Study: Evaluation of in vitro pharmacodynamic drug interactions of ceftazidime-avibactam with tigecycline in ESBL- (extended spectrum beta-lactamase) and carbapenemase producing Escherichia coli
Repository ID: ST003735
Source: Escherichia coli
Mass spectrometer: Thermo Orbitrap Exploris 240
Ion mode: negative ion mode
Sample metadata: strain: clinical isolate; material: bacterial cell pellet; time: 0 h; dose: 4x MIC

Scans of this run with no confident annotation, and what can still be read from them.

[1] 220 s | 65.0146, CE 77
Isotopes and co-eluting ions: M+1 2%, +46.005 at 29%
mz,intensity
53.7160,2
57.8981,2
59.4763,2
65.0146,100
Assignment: The ion is C3HN2-. May be an in-source fragment.

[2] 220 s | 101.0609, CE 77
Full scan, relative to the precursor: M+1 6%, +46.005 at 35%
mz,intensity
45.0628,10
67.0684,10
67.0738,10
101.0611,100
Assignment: The ion is C5H9O2-.

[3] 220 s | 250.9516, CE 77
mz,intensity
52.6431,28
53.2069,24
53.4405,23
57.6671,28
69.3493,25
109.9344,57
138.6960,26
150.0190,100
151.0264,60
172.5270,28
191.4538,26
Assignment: Reads as inorganic or metal-containing ion. A better scan would help confirm this. The spectrum may be mixed.

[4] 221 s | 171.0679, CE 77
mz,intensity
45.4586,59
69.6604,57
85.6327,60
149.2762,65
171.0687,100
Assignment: The ion is C9H7N4-. A better scan would help confirm this. The spectrum may be mixed.

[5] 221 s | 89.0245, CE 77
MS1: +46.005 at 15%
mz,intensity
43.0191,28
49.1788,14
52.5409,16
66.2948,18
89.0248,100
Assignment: The ion is C3H5O3-. A better scan would help confirm this.

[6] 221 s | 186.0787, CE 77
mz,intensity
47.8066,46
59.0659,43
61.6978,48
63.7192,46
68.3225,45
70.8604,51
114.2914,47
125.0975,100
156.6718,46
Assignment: The ion is C9H8N5-. A better scan would help confirm this. Some main peaks are unassigned, so the spectrum may be mixed. The spectrum may be mixed.

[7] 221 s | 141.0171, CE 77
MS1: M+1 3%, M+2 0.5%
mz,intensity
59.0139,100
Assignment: Probably not a sample metabolite as such: salt cluster ion, C4H6O4Na-. A better scan would help confirm this.

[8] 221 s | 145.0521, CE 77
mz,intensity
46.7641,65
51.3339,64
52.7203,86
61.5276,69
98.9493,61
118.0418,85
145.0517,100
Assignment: The ion is C7H5N4-. A better scan would help confirm this. Some main peaks are unassigned, so the spectrum may be mixed. The spectrum may be mixed.

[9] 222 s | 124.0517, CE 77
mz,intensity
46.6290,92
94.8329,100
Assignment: The ion is C5H6N3O-. A better scan would help confirm this. The spectrum may be mixed.

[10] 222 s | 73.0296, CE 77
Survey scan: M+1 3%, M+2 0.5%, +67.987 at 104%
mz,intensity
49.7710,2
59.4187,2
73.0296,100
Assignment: Best ion formula, uncertain: C3H5O2-. A better scan would help confirm this.

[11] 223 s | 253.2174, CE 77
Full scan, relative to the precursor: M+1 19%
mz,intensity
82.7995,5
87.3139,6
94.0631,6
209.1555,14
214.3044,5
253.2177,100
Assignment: The ion is C16H29O2-. A better scan would help confirm this.

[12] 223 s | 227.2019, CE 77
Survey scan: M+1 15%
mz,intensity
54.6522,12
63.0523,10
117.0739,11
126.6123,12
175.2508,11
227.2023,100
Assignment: The ion is C14H27O2-. A better scan would help confirm this.

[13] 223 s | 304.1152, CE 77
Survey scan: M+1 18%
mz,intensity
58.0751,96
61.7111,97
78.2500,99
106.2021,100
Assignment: Best ion formula, uncertain: C11H18N3O7-. A better scan would help confirm this. Some main peaks are unassigned, so the spectrum may be mixed.

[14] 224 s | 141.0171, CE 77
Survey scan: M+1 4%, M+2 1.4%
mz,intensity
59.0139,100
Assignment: Probably not a sample metabolite as such: salt cluster ion, C4H6O4Na-. A better scan would help confirm this.

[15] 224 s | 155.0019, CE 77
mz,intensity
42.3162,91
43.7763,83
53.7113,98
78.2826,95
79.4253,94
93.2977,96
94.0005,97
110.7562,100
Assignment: Best ion formula, uncertain: C3H7O5S-. A better scan would help confirm this. Some main peaks are unassigned, so the spectrum may be mixed.
